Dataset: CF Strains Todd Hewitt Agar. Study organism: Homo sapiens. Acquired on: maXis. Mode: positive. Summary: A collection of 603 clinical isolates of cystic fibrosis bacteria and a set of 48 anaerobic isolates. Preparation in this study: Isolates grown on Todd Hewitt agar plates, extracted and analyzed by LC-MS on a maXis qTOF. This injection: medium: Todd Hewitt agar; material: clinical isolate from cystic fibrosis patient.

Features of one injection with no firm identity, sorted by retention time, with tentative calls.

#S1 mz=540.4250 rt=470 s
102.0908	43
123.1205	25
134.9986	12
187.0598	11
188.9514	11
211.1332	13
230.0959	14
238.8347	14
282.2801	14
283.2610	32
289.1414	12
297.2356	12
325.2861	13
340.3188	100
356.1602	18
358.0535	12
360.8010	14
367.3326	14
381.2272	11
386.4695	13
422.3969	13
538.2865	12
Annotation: Best ion formula, uncertain: C31H58NO6+.

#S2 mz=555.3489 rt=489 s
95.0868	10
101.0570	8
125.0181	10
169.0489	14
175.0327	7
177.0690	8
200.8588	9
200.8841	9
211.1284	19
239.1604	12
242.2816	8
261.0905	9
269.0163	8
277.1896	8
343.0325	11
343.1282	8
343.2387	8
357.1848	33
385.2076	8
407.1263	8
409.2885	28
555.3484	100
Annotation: Best ion formula, uncertain: C28H52NaO9+. A better scan would help confirm this.

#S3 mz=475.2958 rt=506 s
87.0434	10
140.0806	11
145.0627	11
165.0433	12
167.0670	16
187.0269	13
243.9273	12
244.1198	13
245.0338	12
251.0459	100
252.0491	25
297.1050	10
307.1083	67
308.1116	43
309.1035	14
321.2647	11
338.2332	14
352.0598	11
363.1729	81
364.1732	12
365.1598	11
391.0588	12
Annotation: Best ion formula, uncertain: C28H44O4P+. Class: Organic phosphoric acids and derivatives.
Fragment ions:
245.0338 = C13H10O3P+
251.0459 = C12H12O4P+
307.1083 = C16H20O4P+ (loss of C12H24)
363.1729 = C20H28O4P+ (loss of C8H16)
Ranked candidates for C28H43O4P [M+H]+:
CC(C)(C)CC(C)(C)c1ccc(OP(=O)(O)Oc2ccc(C(C)(C)CC(C)(C)C)cc2)cc1 0.19
bis(4-octylphenyl) hydrogen phosphate, CCCCCCCCc1ccc(OP(=O)(O)Oc2ccc(CCCCCCCC)cc2)cc1 0.06
bis(4-tert-butylphenyl) 2-ethylhexyl phosphate, CCCCC(CC)COP(=O)(Oc1ccc(C(C)(C)C)cc1)Oc1ccc(C(C)(C)C)cc1 0.05
other 0.70

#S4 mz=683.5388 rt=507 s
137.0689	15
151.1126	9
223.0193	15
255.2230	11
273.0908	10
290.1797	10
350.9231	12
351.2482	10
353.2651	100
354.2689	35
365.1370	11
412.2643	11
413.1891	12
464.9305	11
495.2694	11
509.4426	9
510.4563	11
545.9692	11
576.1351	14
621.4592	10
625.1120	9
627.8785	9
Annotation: Ion formula C38H76NaO8+; adduct and structure open. A better scan would help confirm this. Some main peaks are unassigned, so the spectrum may be mixed.

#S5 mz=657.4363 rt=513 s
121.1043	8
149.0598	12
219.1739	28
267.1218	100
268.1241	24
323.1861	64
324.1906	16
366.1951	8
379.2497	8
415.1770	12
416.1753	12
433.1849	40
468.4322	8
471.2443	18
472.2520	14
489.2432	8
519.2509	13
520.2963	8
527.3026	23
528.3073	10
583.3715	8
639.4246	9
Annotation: [M+H]+ of C39H60O8; best candidate, uncertain: CC(C)(C)c1cc(CCC(=O)OCC(CO)(CO)COC(=O)CCc2cc(C(C)(C)C)c(O)c(C(C)(C)C)c2)cc(C(C)(C)C)c1O. Class: Benzene and substituted derivatives.
Fragment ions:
149.0598 = C9H9O2+
219.1739 = C15H23O+
267.1218 = C14H19O5+
323.1861 = C18H27O5+
379.2497 = C22H35O5+
415.1770 = C23H27O7+
433.1849 = C23H29O8+
489.2432 = C27H37O8+ (loss of C12H24)
527.3026 = C31H43O7+ (loss of C8H18O)
639.4246 = C39H59O7+ (loss of H2O)
Ranked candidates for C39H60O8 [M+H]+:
CC(C)(C)c1cc(CCC(=O)OCC(CO)(CO)COC(=O)CCc2cc(C(C)(C)C)c(O)c(C(C)(C)C)c2)cc(C(C)(C)C)c1O 0.60
CC(C)(C)c1cc(CCC(=O)OCC(C)(COC(=O)CCc2cc(C(C)(C)C)c(O)c(C(C)(C)C)c2)C(O)O)cc(C(C)(C)C)c1O 0.07
other 0.33

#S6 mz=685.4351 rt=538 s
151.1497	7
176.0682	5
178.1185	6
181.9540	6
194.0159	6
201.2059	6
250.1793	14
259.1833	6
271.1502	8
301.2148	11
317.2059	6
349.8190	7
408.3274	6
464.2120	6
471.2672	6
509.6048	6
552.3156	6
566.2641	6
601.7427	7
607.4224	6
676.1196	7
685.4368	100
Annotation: Ion formula C42H63NaO4P+; adduct and structure open. This ion alone may not settle the call.

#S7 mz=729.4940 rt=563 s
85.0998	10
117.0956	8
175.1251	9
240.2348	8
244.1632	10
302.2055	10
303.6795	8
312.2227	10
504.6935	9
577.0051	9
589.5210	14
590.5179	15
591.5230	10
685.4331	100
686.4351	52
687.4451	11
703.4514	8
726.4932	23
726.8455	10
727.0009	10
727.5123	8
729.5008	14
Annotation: Precursor loses C3H6 to 687.4451. Fragments with one fitting formula: 85.0998 C6H13+.

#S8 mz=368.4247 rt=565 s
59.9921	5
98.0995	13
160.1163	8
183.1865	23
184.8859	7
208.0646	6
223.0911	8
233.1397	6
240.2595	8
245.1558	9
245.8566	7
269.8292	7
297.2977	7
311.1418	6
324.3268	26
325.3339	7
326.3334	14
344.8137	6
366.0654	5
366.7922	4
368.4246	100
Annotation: Best ion formula, uncertain: C25H54N+. A better scan would help confirm this.

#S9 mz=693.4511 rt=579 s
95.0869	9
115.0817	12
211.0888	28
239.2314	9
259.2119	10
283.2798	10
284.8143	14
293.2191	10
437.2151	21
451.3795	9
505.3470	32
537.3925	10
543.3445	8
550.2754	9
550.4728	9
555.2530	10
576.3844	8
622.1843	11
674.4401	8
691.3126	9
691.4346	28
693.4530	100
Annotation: Unassigned.

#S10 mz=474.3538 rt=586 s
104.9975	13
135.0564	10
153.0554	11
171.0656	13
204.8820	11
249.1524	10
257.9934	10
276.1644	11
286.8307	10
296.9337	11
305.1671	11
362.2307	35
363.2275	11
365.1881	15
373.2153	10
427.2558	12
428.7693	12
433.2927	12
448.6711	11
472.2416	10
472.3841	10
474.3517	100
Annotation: Best ion formula, uncertain: C29H48NO4+. A better scan would help confirm this.

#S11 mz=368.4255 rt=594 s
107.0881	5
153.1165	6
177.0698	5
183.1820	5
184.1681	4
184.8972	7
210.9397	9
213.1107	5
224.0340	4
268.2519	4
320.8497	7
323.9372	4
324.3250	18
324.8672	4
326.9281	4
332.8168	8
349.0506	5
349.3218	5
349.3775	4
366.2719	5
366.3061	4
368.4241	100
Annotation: Best ion formula, uncertain: C25H54N+. A better scan would help confirm this.

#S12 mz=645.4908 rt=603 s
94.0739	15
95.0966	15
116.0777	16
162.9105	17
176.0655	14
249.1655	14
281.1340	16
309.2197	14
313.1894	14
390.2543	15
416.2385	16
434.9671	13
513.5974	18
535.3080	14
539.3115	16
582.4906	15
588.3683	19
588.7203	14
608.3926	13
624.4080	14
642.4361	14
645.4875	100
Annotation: Best ion formula, uncertain: C34H70NaO9+. This ion alone may not settle the call. Some main peaks are unassigned, so the spectrum may be mixed.

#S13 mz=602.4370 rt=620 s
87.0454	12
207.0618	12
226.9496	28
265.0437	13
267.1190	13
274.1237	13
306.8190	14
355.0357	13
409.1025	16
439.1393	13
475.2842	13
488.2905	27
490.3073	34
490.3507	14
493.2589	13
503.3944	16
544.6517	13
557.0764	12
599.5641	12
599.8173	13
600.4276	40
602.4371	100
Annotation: Best ion formula, uncertain: C34H61NNaO6+. A better scan would help confirm this. Some main peaks are unassigned, so the spectrum may be mixed.

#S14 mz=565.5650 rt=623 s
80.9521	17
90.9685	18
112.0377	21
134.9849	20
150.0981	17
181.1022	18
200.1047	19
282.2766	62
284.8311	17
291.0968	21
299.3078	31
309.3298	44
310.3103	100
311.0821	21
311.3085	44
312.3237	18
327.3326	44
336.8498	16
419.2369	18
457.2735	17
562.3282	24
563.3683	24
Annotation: Best ion formula, uncertain: C36H73N2O2+. Some main peaks are unassigned, so the spectrum may be mixed.

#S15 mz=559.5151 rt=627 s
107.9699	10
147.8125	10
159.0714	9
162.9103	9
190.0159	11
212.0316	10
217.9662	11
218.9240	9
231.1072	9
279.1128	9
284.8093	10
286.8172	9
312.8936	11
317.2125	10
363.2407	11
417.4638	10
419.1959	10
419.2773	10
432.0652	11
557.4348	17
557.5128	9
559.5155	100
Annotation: Best ion formula, uncertain: C34H68N2NaO2+. This ion alone may not settle the call.

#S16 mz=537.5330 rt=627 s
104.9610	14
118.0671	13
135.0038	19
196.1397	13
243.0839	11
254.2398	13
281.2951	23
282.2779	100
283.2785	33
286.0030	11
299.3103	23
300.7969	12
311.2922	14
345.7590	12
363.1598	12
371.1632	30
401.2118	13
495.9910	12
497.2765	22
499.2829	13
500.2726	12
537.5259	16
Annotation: Best ion formula, uncertain: C34H69N2O2+. A better scan would help confirm this. Some main peaks are unassigned, so the spectrum may be mixed.

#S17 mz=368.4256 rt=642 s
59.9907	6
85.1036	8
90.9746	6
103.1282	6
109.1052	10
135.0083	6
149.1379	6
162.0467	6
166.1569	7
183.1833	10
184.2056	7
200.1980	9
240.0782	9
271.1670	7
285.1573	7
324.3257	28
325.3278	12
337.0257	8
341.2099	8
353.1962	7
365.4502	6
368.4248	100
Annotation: Best ion formula, uncertain: C25H54N+.

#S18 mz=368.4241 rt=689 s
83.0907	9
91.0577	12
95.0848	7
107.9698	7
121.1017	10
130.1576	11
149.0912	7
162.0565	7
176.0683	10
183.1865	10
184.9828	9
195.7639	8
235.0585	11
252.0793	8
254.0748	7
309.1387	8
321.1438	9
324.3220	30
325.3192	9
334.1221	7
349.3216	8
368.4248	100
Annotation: Best ion formula, uncertain: C25H54N+.

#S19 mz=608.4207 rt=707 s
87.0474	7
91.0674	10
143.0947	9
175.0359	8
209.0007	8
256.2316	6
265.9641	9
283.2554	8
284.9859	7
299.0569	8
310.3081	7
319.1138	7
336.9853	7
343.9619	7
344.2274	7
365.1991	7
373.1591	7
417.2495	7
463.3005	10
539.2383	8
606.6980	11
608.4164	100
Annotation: Best ion formula, uncertain: C38H55N3NaO2+. This ion alone may not settle the call.

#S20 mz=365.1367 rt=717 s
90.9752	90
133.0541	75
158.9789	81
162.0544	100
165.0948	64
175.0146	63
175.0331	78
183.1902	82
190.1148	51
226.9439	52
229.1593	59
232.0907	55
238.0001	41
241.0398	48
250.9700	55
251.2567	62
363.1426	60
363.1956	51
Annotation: Best ion formula, uncertain: C20H22NaO5+. A better scan would help confirm this. Some main peaks are unassigned, so the spectrum may be mixed.

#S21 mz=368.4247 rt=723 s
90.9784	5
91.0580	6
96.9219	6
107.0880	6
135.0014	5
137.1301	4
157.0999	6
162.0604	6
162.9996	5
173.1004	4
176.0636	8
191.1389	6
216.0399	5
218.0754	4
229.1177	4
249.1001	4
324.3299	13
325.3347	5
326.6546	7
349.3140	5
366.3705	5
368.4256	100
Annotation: Best ion formula, uncertain: C25H54N+.

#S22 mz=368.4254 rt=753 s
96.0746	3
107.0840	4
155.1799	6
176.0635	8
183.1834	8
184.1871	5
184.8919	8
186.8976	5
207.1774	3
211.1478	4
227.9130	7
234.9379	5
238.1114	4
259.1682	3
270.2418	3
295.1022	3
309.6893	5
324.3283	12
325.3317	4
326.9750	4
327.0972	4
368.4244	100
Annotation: Best ion formula, uncertain: C25H54N+. A better scan would help confirm this.
